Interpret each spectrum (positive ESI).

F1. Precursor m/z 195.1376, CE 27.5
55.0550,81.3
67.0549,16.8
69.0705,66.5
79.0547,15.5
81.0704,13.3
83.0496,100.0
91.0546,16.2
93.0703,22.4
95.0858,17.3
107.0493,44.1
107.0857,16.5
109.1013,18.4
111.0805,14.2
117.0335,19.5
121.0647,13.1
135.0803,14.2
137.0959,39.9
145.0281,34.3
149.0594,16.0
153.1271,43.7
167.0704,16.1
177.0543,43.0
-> C12H19O2+; most likely C12H18O2 as [M+H]+. No structure assigned. (p = 0.80).
Annotated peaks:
- 55.0550 C4H7+ loss of C8H12O2
- 67.0549 C5H7+ loss of C7H12O2
- 69.0705 C5H9+ loss of C7H10O2
- 79.0547 C6H7+ loss of C6H12O2
- 81.0704 C6H9+ loss of C6H10O2
- 83.0496 C5H7O+ loss of C7H12O
- 91.0546 C7H7+ loss of C5H12O2
- 93.0703 C7H9+ loss of C5H10O2
- 95.0858 C7H11+ loss of C5H8O2
- 107.0493 C7H7O+ loss of C5H12O
- 107.0857 C8H11+ loss of C4H8O2
- 109.1013 C8H13+ loss of C4H6O2
- 111.0805 C7H11O+ loss of C5H8O
- 121.0647 C8H9O+ loss of C4H10O
- 135.0803 C9H11O+ loss of C3H8O
- 137.0959 C9H13O+ loss of C3H6O
- 153.1271 C10H17O+ loss of C2H2O

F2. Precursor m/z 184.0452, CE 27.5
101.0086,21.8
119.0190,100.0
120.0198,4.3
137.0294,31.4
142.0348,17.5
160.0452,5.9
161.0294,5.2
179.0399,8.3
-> Reads as magnesium adduct ion (MgC6H10NO4+). (p = 0.63).

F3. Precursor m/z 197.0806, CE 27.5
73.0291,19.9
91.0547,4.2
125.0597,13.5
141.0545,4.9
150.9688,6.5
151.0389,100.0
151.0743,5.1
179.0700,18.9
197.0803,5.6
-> Tentatively beta-Hydroxypropiovanillone, COc1cc(C(=O)CCO)ccc1O (C10H12O4, [M+H]+). Class: Organooxygen compounds. (p = 0.62).
Candidates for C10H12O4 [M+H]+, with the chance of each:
- beta-Hydroxypropiovanillone, COc1cc(C(=O)CCO)ccc1O (0.62)
- other (0.38)
Annotated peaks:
- 73.0291 C3H5O2+ loss of C7H8O2
- 91.0547 C7H7+ loss of C3H6O4
- 125.0597 C7H9O2+ loss of C3H4O2
- 141.0545 C7H9O3+ loss of C3H4O
- 151.0389 C8H7O3+ loss of C2H6O
- 179.0700 C10H11O3+ loss of H2O
- 197.0803 C10H13O4+ (precursor)

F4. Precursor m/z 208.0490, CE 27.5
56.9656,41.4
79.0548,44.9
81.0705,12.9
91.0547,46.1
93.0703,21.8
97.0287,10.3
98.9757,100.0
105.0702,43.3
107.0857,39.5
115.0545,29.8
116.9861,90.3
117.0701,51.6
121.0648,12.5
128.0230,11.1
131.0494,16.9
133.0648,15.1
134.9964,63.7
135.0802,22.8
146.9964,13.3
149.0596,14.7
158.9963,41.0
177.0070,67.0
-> Precursor loses CH5N to 177.0070, C3H9NO2 to 116.9861. By mass alone: 115.0545 C9H7+, 97.0287 C5H5O2+.

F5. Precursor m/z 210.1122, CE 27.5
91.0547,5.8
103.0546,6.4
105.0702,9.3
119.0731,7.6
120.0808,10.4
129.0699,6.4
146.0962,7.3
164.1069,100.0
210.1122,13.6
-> Tentatively 2-(2-hydroxyethylamino)-3-phenylpropanoic acid, O=C(O)C(Cc1ccccc1)NCCO (C11H15NO3, [M+H]+). Class: Carboxylic acids and derivatives. (p = 0.66).
Candidates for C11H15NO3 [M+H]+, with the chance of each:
- 2-(2-hydroxyethylamino)-3-phenylpropanoic acid, O=C(O)C(Cc1ccccc1)NCCO (0.66)
- other (0.34)
Annotated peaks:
- 91.0547 C7H7+ loss of C4H9NO3
- 103.0546 C8H7+ loss of C3H9NO3
- 105.0702 C8H9+ loss of C3H7NO3
- 120.0808 C8H10N+ loss of C3H6O3
- 129.0699 C10H9+ loss of CH7NO3
- 146.0962 C10H12N+ loss of CH2O2 + H2O
- 164.1069 C10H14NO+ loss of CH2O2
- 210.1122 C11H16NO3+ (precursor)

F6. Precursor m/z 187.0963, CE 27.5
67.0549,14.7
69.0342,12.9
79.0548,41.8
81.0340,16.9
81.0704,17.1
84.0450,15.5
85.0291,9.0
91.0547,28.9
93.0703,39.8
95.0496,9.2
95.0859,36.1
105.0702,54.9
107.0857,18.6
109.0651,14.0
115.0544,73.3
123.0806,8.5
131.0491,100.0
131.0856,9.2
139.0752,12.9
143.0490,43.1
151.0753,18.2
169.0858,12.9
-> Composition C9H15O4+; not identified further. (p = 0.99).
Annotated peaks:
- 67.0549 C5H7+ loss of C4H8O4
- 69.0342 C4H5O+ loss of C5H10O3
- 79.0548 C6H7+ loss of C3H8O4
- 81.0340 C5H5O+ loss of C4H10O3
- 81.0704 C6H9+ loss of C3H6O4
- 85.0291 C4H5O2+ loss of C5H10O2
- 91.0547 C7H7+ loss of C2H8O4
- 93.0703 C7H9+ loss of C2H6O4
- 95.0496 C6H7O+ loss of C3H8O3
- 95.0859 C7H11+ loss of C2H4O4
- 105.0702 C8H9+ loss of CH6O4
- 107.0857 C8H11+ loss of CH4O4
- 109.0651 C7H9O+ loss of C2H6O3
- 115.0544 C9H7+ loss of H8O4
- 123.0806 C8H11O+ loss of CH2O2 + H2O
- 139.0752 C8H11O2+ loss of CH4O2
- 151.0753 C9H11O2+ loss of 2 H2O
- 169.0858 C9H13O3+ loss of H2O

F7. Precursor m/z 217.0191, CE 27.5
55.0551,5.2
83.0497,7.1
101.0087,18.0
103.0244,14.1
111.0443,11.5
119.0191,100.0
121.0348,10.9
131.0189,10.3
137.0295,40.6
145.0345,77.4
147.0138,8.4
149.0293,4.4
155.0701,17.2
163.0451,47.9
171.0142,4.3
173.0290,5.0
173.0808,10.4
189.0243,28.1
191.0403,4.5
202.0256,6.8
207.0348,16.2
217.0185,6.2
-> Precursor loses CO to 189.0243, C3H2O3 to 131.0189.

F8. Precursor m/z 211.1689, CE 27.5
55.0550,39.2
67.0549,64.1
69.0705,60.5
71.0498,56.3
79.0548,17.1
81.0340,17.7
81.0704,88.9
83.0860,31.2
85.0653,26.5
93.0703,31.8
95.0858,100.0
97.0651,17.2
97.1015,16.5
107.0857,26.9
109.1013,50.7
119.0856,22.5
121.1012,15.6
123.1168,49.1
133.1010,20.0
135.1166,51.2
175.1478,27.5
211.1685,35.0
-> Probably FA 13:1;O, C13H24O3, as [M+H-H2O]+. (p = 0.72).
Annotated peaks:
- 55.0550 C4H7+ loss of C9H16O2
- 67.0549 C5H7+ loss of C8H16O2
- 69.0705 C5H9+ loss of C8H14O2
- 71.0498 C4H7O+ loss of C9H16O
- 79.0548 C6H7+ loss of C7H16O2
- 81.0340 C5H5O+ loss of C8H18O
- 81.0704 C6H9+ loss of C7H14O2
- 83.0860 C6H11+ loss of C7H12O2
- 85.0653 C5H9O+ loss of C8H14O
- 93.0703 C7H9+ loss of C6H14O2
- 95.0858 C7H11+ loss of C6H12O2
- 97.0651 C6H9O+ loss of C7H14O
- 97.1015 C7H13+ loss of C6H10O2
- 107.0857 C8H11+ loss of C5H12O2
- 109.1013 C8H13+ loss of C5H10O2
- 121.1012 C9H13+ loss of C4H10O2
- 123.1168 C9H15+ loss of C4H8O2
- 133.1010 C10H13+ loss of C3H10O2
- 135.1166 C10H15+ loss of C3H8O2
- 175.1478 C13H19+ loss of 2 H2O
- 211.1685 C13H23O2+ (precursor)

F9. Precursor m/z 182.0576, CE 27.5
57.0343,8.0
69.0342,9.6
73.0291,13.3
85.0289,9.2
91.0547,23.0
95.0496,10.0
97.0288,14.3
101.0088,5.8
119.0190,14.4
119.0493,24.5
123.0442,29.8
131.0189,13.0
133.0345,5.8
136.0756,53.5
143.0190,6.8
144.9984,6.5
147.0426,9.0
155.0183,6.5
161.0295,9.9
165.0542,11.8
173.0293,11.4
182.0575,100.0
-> By mass alone: 123.0442 C7H7O2+, 97.0288 C5H5O2+, 91.0547 C7H7+, 85.0289 C4H5O2+.

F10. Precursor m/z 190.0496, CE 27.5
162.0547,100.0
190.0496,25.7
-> Tentatively Kynurenic acid, O=C(O)c1cc(=O)c2ccccc2[nH]1 (C10H7NO3, [M+H]+). (p = 0.65).
Candidates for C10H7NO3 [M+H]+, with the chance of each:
- Kynurenic acid, O=C(O)c1cc(=O)c2ccccc2[nH]1 (0.65)
- 8-hydroxy-2-quinolinecarboxylic acid, O=C(O)c1ccc2cccc(O)c2n1 (0.05)
- other (0.30)
Annotated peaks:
- 162.0547 C9H8NO2+ loss of CO
- 190.0496 C10H8NO3+ (precursor)

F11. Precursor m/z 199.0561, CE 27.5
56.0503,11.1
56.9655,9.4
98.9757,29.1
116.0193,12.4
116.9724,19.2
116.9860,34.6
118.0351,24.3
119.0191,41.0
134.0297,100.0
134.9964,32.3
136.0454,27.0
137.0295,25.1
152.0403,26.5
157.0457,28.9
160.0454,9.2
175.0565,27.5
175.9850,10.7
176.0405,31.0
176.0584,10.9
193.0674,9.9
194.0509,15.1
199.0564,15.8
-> Precursor loses C2H2O to 157.0457.

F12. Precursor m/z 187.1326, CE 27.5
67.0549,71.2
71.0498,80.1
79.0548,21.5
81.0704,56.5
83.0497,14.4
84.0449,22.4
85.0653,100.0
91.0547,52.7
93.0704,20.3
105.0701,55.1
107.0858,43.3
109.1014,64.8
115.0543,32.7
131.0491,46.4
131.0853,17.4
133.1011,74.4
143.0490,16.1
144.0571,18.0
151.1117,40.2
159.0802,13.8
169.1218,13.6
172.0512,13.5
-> C10H19O3+; most likely C10H18O3 as [M+H]+. No structure assigned. (p = 0.81).
Annotated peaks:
- 67.0549 C5H7+ loss of C5H12O3
- 71.0498 C4H7O+ loss of C6H12O2
- 79.0548 C6H7+ loss of C4H12O3
- 81.0704 C6H9+ loss of C4H10O3
- 83.0497 C5H7O+ loss of C5H12O2
- 85.0653 C5H9O+ loss of C5H10O2
- 91.0547 C7H7+ loss of C3H12O3
- 93.0704 C7H9+ loss of C3H10O3
- 105.0701 C8H9+ loss of C2H10O3
- 107.0858 C8H11+ loss of C2H8O3
- 109.1014 C8H13+ loss of C2H6O3
- 133.1011 C10H13+ loss of 3 H2O
- 151.1117 C10H15O+ loss of 2 H2O
- 169.1218 C10H17O2+ loss of H2O

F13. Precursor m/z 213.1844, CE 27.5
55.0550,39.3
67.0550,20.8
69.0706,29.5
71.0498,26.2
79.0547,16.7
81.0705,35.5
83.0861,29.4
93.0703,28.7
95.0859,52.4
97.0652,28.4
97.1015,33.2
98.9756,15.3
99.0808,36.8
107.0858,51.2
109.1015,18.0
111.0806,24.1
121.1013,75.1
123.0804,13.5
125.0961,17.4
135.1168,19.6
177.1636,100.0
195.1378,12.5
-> C13H25O2+; most likely C13H24O2 as [M+H]+. No structure assigned. (p = 0.88).
Annotated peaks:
- 55.0550 C4H7+ loss of C9H18O2
- 67.0550 C5H7+ loss of C8H18O2
- 69.0706 C5H9+ loss of C8H16O2
- 71.0498 C4H7O+ loss of C9H18O
- 79.0547 C6H7+ loss of C7H18O2
- 81.0705 C6H9+ loss of C7H16O2
- 83.0861 C6H11+ loss of C7H14O2
- 93.0703 C7H9+ loss of C6H16O2
- 95.0859 C7H11+ loss of C6H14O2
- 97.0652 C6H9O+ loss of C7H16O
- 97.1015 C7H13+ loss of C6H12O2
- 99.0808 C6H11O+ loss of C7H14O
- 107.0858 C8H11+ loss of C5H14O2
- 109.1015 C8H13+ loss of C5H12O2
- 111.0806 C7H11O+ loss of C6H14O
- 125.0961 C8H13O+ loss of C5H12O
- 135.1168 C10H15+ loss of C3H10O2
- 177.1636 C13H21+ loss of 2 H2O

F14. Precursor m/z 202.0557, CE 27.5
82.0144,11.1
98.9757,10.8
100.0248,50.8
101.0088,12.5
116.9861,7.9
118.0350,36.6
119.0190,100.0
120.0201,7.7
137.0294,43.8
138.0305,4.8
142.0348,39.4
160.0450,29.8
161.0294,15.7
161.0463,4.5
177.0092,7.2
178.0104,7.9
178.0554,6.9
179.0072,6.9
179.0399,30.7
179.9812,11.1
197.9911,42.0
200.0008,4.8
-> Precursor loses C2H2O to 160.0450, C2H4O2 to 142.0348.

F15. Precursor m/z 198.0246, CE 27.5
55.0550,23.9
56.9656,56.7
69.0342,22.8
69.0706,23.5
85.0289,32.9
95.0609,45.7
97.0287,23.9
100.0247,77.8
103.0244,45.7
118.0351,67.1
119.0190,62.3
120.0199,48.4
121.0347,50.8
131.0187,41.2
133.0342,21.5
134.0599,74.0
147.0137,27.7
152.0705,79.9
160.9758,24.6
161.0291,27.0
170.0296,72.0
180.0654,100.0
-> Precursor loses CO to 170.0296.

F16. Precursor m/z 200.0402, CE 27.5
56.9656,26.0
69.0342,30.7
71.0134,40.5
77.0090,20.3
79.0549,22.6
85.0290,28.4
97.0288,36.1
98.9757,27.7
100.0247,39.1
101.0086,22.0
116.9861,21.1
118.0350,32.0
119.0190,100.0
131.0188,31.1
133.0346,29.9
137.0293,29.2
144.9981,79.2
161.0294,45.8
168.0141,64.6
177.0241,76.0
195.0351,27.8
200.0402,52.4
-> Precursor loses CH4O to 168.0141.

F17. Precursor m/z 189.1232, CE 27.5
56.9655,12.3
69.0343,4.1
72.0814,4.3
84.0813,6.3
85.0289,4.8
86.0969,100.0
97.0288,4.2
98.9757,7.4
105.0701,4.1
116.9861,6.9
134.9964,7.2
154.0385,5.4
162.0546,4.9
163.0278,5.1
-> C8H17N2O3+; most likely C8H16N2O3 as [M+H]+. No structure assigned. Class: Carboxylic acids and derivatives. (p = 0.83).
Annotated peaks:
- 69.0343 C4H5O+ loss of C4H12N2O2
- 72.0814 C4H10N+ loss of C4H7NO3
- 84.0813 C5H10N+ loss of C3H7NO3
- 85.0289 C4H5O2+ loss of C4H12N2O
- 86.0969 C5H12N+ loss of C3H5NO3
- 97.0288 C5H5O2+ loss of C3H12N2O

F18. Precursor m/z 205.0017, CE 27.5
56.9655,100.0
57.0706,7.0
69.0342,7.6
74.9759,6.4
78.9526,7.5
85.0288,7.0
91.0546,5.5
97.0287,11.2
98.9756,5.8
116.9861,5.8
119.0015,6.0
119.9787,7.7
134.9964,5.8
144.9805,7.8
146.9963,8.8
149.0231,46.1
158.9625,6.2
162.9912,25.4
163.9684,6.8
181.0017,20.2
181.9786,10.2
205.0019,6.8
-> Reads as calcium adduct ion (CaC5H9O6+). (p = 0.67).

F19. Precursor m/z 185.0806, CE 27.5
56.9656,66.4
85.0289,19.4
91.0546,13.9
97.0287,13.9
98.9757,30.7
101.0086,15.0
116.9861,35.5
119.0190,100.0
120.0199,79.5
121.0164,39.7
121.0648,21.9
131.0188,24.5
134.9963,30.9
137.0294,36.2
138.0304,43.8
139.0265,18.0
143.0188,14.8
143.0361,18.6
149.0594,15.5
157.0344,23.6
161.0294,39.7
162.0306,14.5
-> Best ion formula, uncertain: C9H13O4+. Much of the strong signal is not assigned to this ion.

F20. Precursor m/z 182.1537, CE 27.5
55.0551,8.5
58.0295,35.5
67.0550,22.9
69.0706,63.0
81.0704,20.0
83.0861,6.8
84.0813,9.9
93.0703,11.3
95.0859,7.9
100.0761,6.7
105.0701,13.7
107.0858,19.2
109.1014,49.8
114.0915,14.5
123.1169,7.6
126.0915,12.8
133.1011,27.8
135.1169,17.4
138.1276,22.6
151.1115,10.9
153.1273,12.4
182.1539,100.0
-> C11H20NO+; most likely C11H19NO as [M+H]+. No structure assigned. (p = 0.84).
Annotated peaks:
- 55.0551 C4H7+ loss of C7H13NO
- 58.0295 C2H4NO+ loss of C9H16
- 67.0550 C5H7+ loss of C6H13NO
- 69.0706 C5H9+ loss of C6H11NO
- 81.0704 C6H9+ loss of C5H11NO
- 83.0861 C6H11+ loss of C5H9NO
- 84.0813 C5H10N+ loss of C6H10O
- 93.0703 C7H9+ loss of C4H11NO
- 95.0859 C7H11+ loss of C4H9NO
- 100.0761 C5H10NO+ loss of C6H10
- 105.0701 C8H9+ loss of C3H11NO
- 107.0858 C8H11+ loss of C3H9NO
- 109.1014 C8H13+ loss of C3H7NO
- 114.0915 C6H12NO+ loss of C5H8
- 123.1169 C9H15+ loss of C2H5NO
- 126.0915 C7H12NO+ loss of C4H8
- 133.1011 C10H13+ loss of CH7NO
- 135.1169 C10H15+ loss of CH5NO
- 138.1276 C9H16N+ loss of C2H4O
- 151.1115 C10H15O+ loss of CH5N
- 153.1273 C10H17O+ loss of CH3N
- 182.1539 C11H20NO+ (precursor)

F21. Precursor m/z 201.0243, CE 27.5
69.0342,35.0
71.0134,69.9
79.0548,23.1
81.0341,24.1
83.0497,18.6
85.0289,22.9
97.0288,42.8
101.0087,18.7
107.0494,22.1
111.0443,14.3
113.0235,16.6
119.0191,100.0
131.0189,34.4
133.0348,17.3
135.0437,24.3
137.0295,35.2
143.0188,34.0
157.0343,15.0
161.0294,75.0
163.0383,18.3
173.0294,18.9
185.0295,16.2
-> Precursor loses CO to 173.0294, CO2 to 157.0343.

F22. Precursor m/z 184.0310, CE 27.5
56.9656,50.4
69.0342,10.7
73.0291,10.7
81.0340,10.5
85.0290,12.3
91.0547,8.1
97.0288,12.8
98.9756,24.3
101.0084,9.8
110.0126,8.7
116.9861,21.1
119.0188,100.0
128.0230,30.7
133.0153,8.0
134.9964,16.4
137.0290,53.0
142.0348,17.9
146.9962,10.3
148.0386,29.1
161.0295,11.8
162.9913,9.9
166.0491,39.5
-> Unassigned.

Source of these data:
Source given for the study: Catalpa ovata
Acquired on: Q Exactive
Title: Reference metabolome of Catalpa ovata, several tissues, redundant spectra removed
